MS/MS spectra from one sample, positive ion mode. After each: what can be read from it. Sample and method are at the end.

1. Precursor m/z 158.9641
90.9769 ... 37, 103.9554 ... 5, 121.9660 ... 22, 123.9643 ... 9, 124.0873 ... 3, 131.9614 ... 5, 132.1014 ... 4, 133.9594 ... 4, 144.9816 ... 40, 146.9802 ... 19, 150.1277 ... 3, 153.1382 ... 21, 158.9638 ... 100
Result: Reads as inorganic or metal-containing ion. Confidence 0.65. It comes off at 11.9 min.

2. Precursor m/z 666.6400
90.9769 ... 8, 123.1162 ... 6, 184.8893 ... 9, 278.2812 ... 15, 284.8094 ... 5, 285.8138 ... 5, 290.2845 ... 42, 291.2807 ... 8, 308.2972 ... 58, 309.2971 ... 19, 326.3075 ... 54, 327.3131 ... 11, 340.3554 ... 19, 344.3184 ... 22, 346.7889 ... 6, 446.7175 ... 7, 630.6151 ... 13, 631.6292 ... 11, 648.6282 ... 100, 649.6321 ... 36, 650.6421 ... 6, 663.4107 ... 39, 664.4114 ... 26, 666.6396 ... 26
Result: Likely the lipid Cer 42:1;O3 (C42H83NO4, [M+H]+). It comes off at 9.4 min.

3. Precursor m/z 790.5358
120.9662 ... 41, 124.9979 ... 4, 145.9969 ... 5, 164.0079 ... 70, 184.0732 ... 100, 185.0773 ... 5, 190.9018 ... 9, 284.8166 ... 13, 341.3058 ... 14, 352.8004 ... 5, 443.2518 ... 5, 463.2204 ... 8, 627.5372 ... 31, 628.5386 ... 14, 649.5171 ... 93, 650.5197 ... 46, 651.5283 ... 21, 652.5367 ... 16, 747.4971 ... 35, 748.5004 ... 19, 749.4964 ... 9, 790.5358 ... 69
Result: Ion formula probably C45H77NO8P+. Class: Glycerophospholipids. Confidence 0.71. It comes off at 9.9 min.
Peaks: 790.5358 C45H77NO8P+ precursor; 748.5004 C43H73O8P+•; 747.4971 C43H72O8P+ loss of C2H5N; 341.3058 C21H41O3+; 184.0732 C5H15NO4P+

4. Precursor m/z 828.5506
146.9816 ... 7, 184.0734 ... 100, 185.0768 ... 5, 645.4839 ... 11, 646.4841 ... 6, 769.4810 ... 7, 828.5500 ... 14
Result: Ion formula probably C46H80NNaO8P+. Class: Glycerophospholipids. Confidence 0.89. It comes off at 8.5 min.
Peaks: 828.5500 C46H80NNaO8P+ precursor; 769.4810 C43H71NaO8P+ loss of C3H9N; 146.9816 C2H5NaO4P+

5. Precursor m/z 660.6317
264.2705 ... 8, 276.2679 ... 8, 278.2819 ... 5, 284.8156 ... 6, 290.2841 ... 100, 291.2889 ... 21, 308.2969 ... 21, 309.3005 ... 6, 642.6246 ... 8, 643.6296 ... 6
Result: Likely the lipid Cer 43:3;O2 (C43H81NO3, [M+H]+). Confidence 0.71. It comes off at 10.0 min.
Peaks: 290.2841 C20H36N+; 276.2679 C19H34N+

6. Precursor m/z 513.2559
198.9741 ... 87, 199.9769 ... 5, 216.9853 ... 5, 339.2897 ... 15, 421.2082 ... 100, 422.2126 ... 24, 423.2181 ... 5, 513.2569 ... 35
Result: Formula candidates: C24H41N4O4S2+, score 0.11. It comes off at 7.8 min.

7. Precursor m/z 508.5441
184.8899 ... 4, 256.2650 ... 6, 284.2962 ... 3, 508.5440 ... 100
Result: Ion formula probably C34H70NO+. A better scan would help confirm this. It comes off at 9.9 min.

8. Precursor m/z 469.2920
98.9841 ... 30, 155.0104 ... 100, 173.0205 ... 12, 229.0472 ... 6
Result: A weak lead: LPG O-16:1, C22H45O8P, [M+H]+. Confidence 0.69. It comes off at 7.7 min.
Peaks: 229.0472 C6H14O7P+; 173.0205 C3H10O6P+; 155.0104 C3H8O5P+; 98.9841 H4O4P+

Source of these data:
Source: Kyphosus vaigiensis
Mass spectrometer: maXis
Study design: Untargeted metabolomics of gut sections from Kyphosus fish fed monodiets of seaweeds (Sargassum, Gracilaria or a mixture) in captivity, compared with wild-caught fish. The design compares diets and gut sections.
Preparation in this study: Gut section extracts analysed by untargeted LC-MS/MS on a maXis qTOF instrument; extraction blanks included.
Setting: farmed
Material: hindgut
Treatment: Gracilaria diet
Dataset: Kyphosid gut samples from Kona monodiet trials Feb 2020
